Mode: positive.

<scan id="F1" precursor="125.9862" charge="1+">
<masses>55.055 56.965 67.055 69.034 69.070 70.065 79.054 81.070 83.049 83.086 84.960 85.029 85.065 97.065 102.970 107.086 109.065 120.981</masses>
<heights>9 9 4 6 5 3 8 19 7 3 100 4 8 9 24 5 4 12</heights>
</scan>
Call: Reads as calcium adduct ion (CaC3H4NO2+). tR 1.4 min.

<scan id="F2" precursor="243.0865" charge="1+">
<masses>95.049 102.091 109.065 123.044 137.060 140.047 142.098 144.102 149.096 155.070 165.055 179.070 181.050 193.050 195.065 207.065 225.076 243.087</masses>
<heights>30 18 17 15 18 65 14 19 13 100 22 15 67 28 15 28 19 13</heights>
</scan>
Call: [M+H]+ of C11H14O6; best candidate, uncertain: 2,3-dihydroxy-1-(4-hydroxy-3,5-dimethoxyphenyl)propan-1-one, COc1cc(C(=O)C(O)CO)cc(OC)c1O. tR 1.4 min.
Assigned peaks: m/z 243.087 precursor; m/z 225.076 C11H13O5+ (H2O lost); m/z 207.065 C11H11O4+ (2 H2O lost); m/z 195.065 C10H11O4+ (CH4O2 lost); m/z 193.050 C10H9O4+ (CH6O2 lost); m/z 181.050 C9H9O4+ (C2H6O2 lost); m/z 179.070 C10H11O3+ (CH2O2 + H2O lost); m/z 165.055 C9H9O3+ (C2H6O3 lost); m/z 155.070 C8H11O3+ (C3H4O3 lost); m/z 140.047 C7H8O3+•; m/z 137.060 C8H9O2+; m/z 123.044 C7H7O2+; m/z 109.065 C7H9O+; m/z 95.049 C6H7O+
Candidates for C11H14O6 [M+H]+, with the chance of each: 2,3-dihydroxy-1-(4-hydroxy-3,5-dimethoxyphenyl)propan-1-one, COc1cc(C(=O)C(O)CO)cc(OC)c1O (58%); methyl 2-hydroxy-2-(4-hydroxy-3,5-dimethoxyphenyl)acetate, COC(=O)C(O)c1cc(OC)c(O)c(OC)c1 (3%); none of these (39%)

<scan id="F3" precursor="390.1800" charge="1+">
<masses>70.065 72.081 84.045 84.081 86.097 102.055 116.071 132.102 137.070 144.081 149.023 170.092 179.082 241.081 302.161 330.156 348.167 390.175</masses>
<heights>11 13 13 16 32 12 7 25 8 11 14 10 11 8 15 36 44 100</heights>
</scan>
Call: Low-mass fragments fit 144.081 C10H10N+, 116.071 C5H10NO2+, 102.055 C4H8NO2+, 86.097 C5H12N+, 84.081 C5H10N+, 84.045 C4H6NO+, 72.081 C4H10N+, 70.065 C4H8N+. Often a marker: 86.097 (leucine or isoleucine immonium), 84.081 (lysine or pipecolate immonium), 84.045 (glutamate or glutamine fragment); isomers are possible. tR 1.4 min.

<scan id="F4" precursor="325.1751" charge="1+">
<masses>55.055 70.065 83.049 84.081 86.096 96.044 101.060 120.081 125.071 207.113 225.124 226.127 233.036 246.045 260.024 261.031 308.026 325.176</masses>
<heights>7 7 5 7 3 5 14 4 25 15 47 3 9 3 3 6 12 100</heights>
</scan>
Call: Ion C16H25N2O5+, likely [M+H]+ of C16H24N2O5; structure open. This scan alone may not settle the call. tR 1.4 min.
Assigned peaks: m/z 325.176 precursor; m/z 225.124 C11H17N2O3+; m/z 207.113 C11H15N2O2+; m/z 125.071 C6H9N2O+; m/z 120.081 C8H10N+; m/z 101.060 C5H9O2+; m/z 96.044 C5H6NO+; m/z 86.096 C5H12N+; m/z 84.081 C5H10N+; m/z 83.049 C5H7O+; m/z 70.065 C4H8N+; m/z 55.055 C4H7+

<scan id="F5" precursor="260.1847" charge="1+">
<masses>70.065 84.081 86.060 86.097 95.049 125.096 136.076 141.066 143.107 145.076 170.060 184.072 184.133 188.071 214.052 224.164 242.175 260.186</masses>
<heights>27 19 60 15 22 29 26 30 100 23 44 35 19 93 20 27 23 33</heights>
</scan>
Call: Precursor loses H2O to 242.175, 2 H2O to 224.164. Low-mass fragments fit 86.097 C5H12N+, 86.060 C4H8NO+, 84.081 C5H10N+, 70.065 C4H8N+. Often a marker: 84.081 (lysine or pipecolate immonium), 70.065 (proline immonium); isomers are possible. tR 1.4 min.

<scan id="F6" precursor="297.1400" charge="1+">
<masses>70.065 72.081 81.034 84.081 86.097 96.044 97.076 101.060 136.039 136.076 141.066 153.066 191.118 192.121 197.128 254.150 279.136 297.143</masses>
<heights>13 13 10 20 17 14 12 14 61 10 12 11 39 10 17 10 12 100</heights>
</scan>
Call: Low-mass fragments fit 141.066 C6H9N2O2+, 97.076 C5H9N2+, 86.097 C5H12N+, 84.081 C5H10N+, 72.081 C4H10N+, 70.065 C4H8N+. Often a marker: 86.097 (leucine or isoleucine immonium), 84.081 (lysine or pipecolate immonium), 70.065 (proline immonium); isomers are possible. tR 1.4 min.

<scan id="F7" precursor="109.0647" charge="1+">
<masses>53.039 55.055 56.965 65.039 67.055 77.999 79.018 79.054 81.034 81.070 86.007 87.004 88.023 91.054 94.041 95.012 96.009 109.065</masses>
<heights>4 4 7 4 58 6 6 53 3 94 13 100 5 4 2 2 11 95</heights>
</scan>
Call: The ion is C7H9O+. tR 1.4 min.
Assigned peaks: m/z 109.065 precursor; m/z 91.054 C7H7+ (H2O lost); m/z 81.070 C6H9+ (CO lost); m/z 79.054 C6H7+ (CH2O lost); m/z 79.018 C5H3O+ (C2H6 lost); m/z 67.055 C5H7+ (C2H2O lost); m/z 65.039 C5H5+ (C2H4O lost); m/z 55.055 C4H7+ (C3H2O lost); m/z 53.039 C4H5+ (C3H4O lost)

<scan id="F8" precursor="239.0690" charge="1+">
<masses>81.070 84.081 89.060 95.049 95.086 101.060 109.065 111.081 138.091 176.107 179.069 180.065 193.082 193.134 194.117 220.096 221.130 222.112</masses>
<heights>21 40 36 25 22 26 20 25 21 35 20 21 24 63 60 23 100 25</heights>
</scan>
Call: Low-mass fragments fit 95.086 C7H11+, 89.060 C4H9O2+, 84.081 C5H10N+, 81.070 C6H9+. Often a marker: 89.060 (polyethylene glycol unit), 84.081 (lysine or pipecolate immonium); isomers are possible. tR 1.4 min.

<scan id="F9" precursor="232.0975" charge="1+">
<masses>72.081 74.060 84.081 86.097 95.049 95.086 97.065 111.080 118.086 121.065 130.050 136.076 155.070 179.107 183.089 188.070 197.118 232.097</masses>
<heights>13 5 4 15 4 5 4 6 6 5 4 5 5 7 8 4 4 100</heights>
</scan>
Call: Tentative composition C13H14NO3+. This scan alone may not settle the call. tR 1.4 min.
Assigned peaks: m/z 232.097 precursor; m/z 188.070 C11H10NO2+ (C2H4O lost); m/z 155.070 C8H11O3+ (C5H3N lost); m/z 136.076 C8H10NO+ (C5H4O2 lost); m/z 130.050 C5H8NO3+; m/z 121.065 C8H9O+; m/z 111.080 C7H11O+; m/z 97.065 C6H9O+; m/z 95.086 C7H11+; m/z 95.049 C6H7O+; m/z 84.081 C5H10N+; m/z 74.060 C3H8NO+
Candidates for C13H13NO3 [M+H]+, with the chance of each: 2-(1,3,4,9-tetrahydropyrano[3,4-b]indol-1-yl)acetic acid, O=C(O)CC1OCCc2c1[nH]c1ccccc21 (17%); 5-(1H-indol-3-yl)-2-oxopentanoic acid, O=C(O)C(=O)CCCc1c[nH]c2ccccc12 (3%); none of these (80%)

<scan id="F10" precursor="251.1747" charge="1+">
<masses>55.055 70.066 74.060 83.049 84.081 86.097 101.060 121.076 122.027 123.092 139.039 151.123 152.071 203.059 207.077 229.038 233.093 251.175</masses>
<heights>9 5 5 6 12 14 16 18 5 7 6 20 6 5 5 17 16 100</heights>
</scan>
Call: Tentative composition C14H23N2O2+. tR 1.4 min.
Assigned peaks: m/z 251.175 precursor; m/z 152.071 C8H10NO2+ (C6H13N lost); m/z 151.123 C9H15N2+; m/z 123.092 C7H11N2+; m/z 121.076 C7H9N2+; m/z 101.060 C5H9O2+; m/z 86.097 C5H12N+; m/z 84.081 C5H10N+; m/z 83.049 C5H7O+; m/z 74.060 C3H8NO+; m/z 70.066 C4H8N+; m/z 55.055 C4H7+

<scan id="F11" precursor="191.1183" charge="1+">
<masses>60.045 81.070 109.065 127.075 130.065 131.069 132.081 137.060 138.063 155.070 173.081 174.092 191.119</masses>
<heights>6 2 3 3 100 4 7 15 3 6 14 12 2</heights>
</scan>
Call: Ion C11H15N2O+, likely [M+H]+ of C11H14N2O; structure open. Likely class: Indoles and derivatives. tR 1.4 min.
Assigned peaks: m/z 191.119 precursor; m/z 174.092 C11H12NO+ (NH3 lost); m/z 132.081 C9H10N+ (C2H5NO lost); m/z 130.065 C9H8N+ (C2H7NO lost); m/z 60.045 C2H6NO+
Candidates for C11H14N2O [M+H]+, with the chance of each: Tryptophanol, NC(CO)Cc1c[nH]c2ccccc12 (15%); none of these (85%)

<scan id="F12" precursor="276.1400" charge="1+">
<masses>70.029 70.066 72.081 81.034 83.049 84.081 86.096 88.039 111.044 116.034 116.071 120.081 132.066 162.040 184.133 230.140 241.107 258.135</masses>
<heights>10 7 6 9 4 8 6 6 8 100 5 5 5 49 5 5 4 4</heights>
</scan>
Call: Low-mass fragments fit 86.096 C5H12N+, 84.081 C5H10N+, 72.081 C4H10N+, 70.066 C4H8N+, 70.029 C3H4NO+. tR 1.5 min.

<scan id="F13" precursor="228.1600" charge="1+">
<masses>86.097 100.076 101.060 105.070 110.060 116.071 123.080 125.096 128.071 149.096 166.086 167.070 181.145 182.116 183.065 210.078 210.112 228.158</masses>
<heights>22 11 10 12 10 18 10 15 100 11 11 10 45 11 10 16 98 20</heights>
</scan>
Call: Tentative composition C12H22NO3+. tR 1.5 min.
Assigned peaks: m/z 228.158 precursor; m/z 166.086 C9H12NO2+ (C3H10O lost); m/z 149.096 C10H13O+ (C2H9NO2 lost); m/z 128.071 C6H10NO2+; m/z 123.080 C8H11O+; m/z 116.071 C5H10NO2+; m/z 110.060 C6H8NO+; m/z 105.070 C8H9+; m/z 101.060 C5H9O2+; m/z 100.076 C5H10NO+; m/z 86.097 C5H12N+

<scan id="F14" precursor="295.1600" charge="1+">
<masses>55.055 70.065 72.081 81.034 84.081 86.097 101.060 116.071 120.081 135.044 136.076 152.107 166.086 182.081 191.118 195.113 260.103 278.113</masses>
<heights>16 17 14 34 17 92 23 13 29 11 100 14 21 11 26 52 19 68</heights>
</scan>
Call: Low-mass fragments fit 120.081 C8H10N+, 116.071 C5H10NO2+, 86.097 C5H12N+, 84.081 C5H10N+, 72.081 C4H10N+, 70.065 C4H8N+, 55.055 C4H7+. Often a marker: 120.081 (phenylalanine immonium), 86.097 (leucine or isoleucine immonium), 84.081 (lysine or pipecolate immonium); isomers are possible. tR 1.5 min.

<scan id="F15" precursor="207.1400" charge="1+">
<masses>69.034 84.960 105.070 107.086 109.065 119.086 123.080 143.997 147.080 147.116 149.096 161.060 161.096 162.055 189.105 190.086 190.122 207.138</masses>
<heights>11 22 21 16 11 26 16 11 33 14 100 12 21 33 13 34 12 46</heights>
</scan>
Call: Low-mass fragments fit 119.086 C9H11+, 107.086 C8H11+, 105.070 C8H9+. tR 1.5 min.

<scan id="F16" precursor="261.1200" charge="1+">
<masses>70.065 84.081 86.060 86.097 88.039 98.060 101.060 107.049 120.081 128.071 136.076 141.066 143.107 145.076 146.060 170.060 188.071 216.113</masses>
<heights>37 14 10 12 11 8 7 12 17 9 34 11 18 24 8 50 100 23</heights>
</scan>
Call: Low-mass fragments fit 120.081 C8H10N+, 88.039 C3H6NO2+, 86.097 C5H12N+, 86.060 C4H8NO+, 84.081 C5H10N+, 70.065 C4H8N+. Often a marker: 120.081 (phenylalanine immonium), 70.065 (proline immonium); isomers are possible. tR 1.5 min.

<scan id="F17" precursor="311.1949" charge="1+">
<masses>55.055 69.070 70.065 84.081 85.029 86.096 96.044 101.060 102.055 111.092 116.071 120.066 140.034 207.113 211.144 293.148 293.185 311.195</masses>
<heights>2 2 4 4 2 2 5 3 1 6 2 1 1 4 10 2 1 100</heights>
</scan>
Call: Tentative composition C16H27N2O4+. The call may need more than this one scan. tR 1.5 min.
Assigned peaks: m/z 311.195 precursor; m/z 293.185 C16H25N2O3+ (H2O lost); m/z 211.144 C11H19N2O2+; m/z 207.113 C11H15N2O2+; m/z 140.034 C6H6NO3+; m/z 120.066 C4H10NO3+; m/z 116.071 C5H10NO2+; m/z 111.092 C6H11N2+; m/z 102.055 C4H8NO2+; m/z 101.060 C5H9O2+; m/z 96.044 C5H6NO+; m/z 86.096 C5H12N+; m/z 85.029 C4H5O2+; m/z 84.081 C5H10N+; m/z 70.065 C4H8N+; m/z 69.070 C5H9+; m/z 55.055 C4H7+

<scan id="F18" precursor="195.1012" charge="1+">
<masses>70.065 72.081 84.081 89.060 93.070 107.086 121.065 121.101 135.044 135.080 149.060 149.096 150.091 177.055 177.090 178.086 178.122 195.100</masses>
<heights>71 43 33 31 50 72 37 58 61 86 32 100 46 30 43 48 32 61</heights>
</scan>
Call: Precursor loses H2O to 177.090, CH2O2 to 149.096, C2H6O to 149.060, C2H4O2 to 135.080. Low-mass fragments fit 107.086 C8H11+, 93.070 C7H9+, 89.060 C4H9O2+, 84.081 C5H10N+, 72.081 C4H10N+, 70.065 C4H8N+. Often a marker: 89.060 (polyethylene glycol unit), 84.081 (lysine or pipecolate immonium), 70.065 (proline immonium); isomers are possible. tR 1.5 min.

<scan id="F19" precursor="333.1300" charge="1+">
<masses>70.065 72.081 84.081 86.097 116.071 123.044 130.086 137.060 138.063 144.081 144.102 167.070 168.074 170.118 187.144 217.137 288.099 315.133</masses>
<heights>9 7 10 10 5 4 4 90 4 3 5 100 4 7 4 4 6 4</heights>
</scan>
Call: The ion at 167.070 would be the monomer if this is a proton-bound dimer. Low-mass fragments fit 86.097 C5H12N+, 84.081 C5H10N+, 72.081 C4H10N+, 70.065 C4H8N+. Ranked ion formulas (unconfirmed): C13H21N2O8+, score 0.16. tR 1.5 min.

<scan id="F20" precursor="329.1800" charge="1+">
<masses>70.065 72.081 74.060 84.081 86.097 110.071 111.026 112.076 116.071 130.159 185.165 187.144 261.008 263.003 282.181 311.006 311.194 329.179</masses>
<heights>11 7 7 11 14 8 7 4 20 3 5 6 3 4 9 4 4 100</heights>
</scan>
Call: Low-mass fragments fit 130.159 C8H20N+, 116.071 C5H10NO2+, 86.097 C5H12N+, 84.081 C5H10N+, 74.060 C3H8NO+, 72.081 C4H10N+, 70.065 C4H8N+. Often a marker: 86.097 (leucine or isoleucine immonium), 84.081 (lysine or pipecolate immonium), 70.065 (proline immonium); isomers are possible. tR 1.5 min.

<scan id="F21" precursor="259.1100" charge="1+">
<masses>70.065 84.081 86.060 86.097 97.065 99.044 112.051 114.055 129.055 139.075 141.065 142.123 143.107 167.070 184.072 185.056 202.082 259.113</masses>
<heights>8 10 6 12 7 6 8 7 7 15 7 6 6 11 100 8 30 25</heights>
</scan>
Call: Low-mass fragments fit 114.055 C5H8NO2+, 86.097 C5H12N+, 86.060 C4H8NO+, 84.081 C5H10N+, 70.065 C4H8N+. tR 1.5 min.

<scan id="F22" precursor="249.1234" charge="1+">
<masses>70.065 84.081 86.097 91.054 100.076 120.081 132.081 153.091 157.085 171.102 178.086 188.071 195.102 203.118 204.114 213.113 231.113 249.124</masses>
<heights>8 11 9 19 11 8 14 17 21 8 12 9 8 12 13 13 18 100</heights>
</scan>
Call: Ion C13H17N2O3+, likely [M+H]+ of C13H16N2O3; structure open. tR 1.5 min.
Assigned peaks: m/z 249.124 precursor; m/z 231.113 C13H15N2O2+ (H2O lost); m/z 203.118 C12H15N2O+ (CH2O2 lost); m/z 195.102 C11H15O3+ (C2H2N2 lost); m/z 188.071 C11H10NO2+ (C2H7NO lost); m/z 178.086 C10H12NO2+ (C3H5NO lost); m/z 171.102 C9H15O3+ (C4H2N2 lost); m/z 153.091 C9H13O2+ (C4H4N2O lost); m/z 132.081 C9H10N+; m/z 120.081 C8H10N+; m/z 100.076 C5H10NO+; m/z 91.054 C7H7+; m/z 86.097 C5H12N+; m/z 84.081 C5H10N+; m/z 70.065 C4H8N+

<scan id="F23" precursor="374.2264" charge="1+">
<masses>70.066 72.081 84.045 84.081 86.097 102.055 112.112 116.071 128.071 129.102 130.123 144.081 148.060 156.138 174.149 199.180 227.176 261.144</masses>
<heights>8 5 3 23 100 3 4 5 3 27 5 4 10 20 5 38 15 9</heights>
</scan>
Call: [M+H]+ of C17H31N3O6; a weak lead is Ile-Ile-Glu, CCC(C)C(N)C(=O)NC(C(=O)NC(CCC(=O)O)C(=O)O)C(C)CC or something close to it. tR 1.5 min.
Assigned peaks: m/z 261.144 C11H21N2O5+; m/z 227.176 C12H23N2O2+; m/z 199.180 C11H23N2O+; m/z 174.149 C9H20NO2+; m/z 156.138 C9H18NO+; m/z 148.060 C5H10NO4+; m/z 144.081 C10H10N+; m/z 130.123 C7H16NO+; m/z 129.102 C6H13N2O+; m/z 116.071 C5H10NO2+; m/z 112.112 C7H14N+; m/z 86.097 C5H12N+; m/z 84.081 C5H10N+; m/z 72.081 C4H10N+; m/z 70.066 C4H8N+
Candidates for C17H31N3O6 [M+H]+, with the chance of each: Ile-Ile-Glu, CCC(C)C(N)C(=O)NC(C(=O)NC(CCC(=O)O)C(=O)O)C(C)CC (16%); Leu-Leu-Glu, CC(C)CC(N)C(=O)NC(CC(C)C)C(=O)NC(CCC(=O)O)C(=O)O (10%); Ile-Leu-Glu, CCC(C)C(N)C(=O)NC(CC(C)C)C(=O)NC(CCC(=O)O)C(=O)O (7%); Leu-Ile-Glu, CCC(C)C(NC(=O)C(N)CC(C)C)C(=O)NC(CCC(=O)O)C(=O)O (5%); none of these (62%)

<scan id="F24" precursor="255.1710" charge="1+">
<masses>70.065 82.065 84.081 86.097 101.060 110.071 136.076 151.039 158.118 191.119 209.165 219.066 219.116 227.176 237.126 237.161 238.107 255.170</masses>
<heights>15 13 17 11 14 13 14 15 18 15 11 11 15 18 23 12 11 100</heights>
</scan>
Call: Precursor loses H2O to 237.161, CO to 227.176, CH2O2 to 209.165. Low-mass fragments fit 86.097 C5H12N+, 84.081 C5H10N+, 82.065 C5H8N+, 70.065 C4H8N+. Often a marker: 86.097 (leucine or isoleucine immonium), 84.081 (lysine or pipecolate immonium), 70.065 (proline immonium); isomers are possible. tR 1.5 min.

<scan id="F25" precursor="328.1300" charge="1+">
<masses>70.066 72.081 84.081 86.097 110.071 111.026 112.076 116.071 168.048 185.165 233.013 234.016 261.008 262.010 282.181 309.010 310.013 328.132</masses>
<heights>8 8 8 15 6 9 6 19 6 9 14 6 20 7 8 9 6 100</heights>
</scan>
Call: Low-mass fragments fit 116.071 C5H10NO2+, 86.097 C5H12N+, 84.081 C5H10N+, 72.081 C4H10N+, 70.066 C4H8N+. Often a marker: 86.097 (leucine or isoleucine immonium), 84.081 (lysine or pipecolate immonium), 70.066 (proline immonium); isomers are possible. tR 1.6 min.

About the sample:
Source: Homo sapiens
Acquired on: Q Exactive
Sample: extract: ethanol-water (9:1); material: feces; method: C18 positive ESI, Q Exactive; clinical group: healthy
Study: Amerindians UrbanizationGradient
Keywords: feces, urine, skin, urban
